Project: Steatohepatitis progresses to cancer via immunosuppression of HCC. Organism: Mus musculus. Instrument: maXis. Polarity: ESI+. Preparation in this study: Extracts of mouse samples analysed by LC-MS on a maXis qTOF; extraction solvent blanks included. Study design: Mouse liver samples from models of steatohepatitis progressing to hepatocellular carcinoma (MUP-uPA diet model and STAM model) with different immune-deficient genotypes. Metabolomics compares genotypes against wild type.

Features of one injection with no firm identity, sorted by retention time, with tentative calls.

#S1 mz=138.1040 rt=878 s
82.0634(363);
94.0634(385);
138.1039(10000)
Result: Likely formula C7H11N3 ([M+H]+, ion C7H12N3+). This scan alone may not settle the call. Estimated probability 0.75.
Ranked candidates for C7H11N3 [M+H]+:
  2-(3,5-dimethyl-1,4-dihydropyrazol-5-yl)acetonitrile, CC1=NNC(C)(CC#N)C1: 0.10
  2-(1,3-dimethyl-2H-imidazol-2-yl)acetonitrile, CN1C=CN(C)C1CC#N: 0.04
  4,5,6-trimethylpyrimidin-2-amine, Cc1nc(N)nc(C)c1C: 0.03
  none of these: 0.83
Annotated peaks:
  m/z 82.0634 C5H8N+
  m/z 94.0634 C6H8N+
  m/z 138.1039 precursor

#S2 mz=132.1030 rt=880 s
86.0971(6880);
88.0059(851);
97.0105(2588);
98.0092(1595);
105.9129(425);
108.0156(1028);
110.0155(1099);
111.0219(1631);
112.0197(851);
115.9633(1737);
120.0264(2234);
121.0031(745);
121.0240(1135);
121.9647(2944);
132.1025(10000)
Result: [M+H]+ of C6H13NO2; a weak lead is Leucine, CC(C)CC(N)C(=O)O or something close to it.

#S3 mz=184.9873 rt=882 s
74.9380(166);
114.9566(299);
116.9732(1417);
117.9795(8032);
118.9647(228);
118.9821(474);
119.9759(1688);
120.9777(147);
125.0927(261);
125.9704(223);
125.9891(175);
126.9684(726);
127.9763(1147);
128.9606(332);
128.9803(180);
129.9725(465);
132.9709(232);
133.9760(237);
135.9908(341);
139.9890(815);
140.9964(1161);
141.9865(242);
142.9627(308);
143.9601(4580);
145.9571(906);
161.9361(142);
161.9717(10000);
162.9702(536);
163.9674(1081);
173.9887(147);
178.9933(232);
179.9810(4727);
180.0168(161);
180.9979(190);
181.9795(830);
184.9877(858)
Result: Reads as inorganic or metal-containing ion. Estimated probability 0.80.
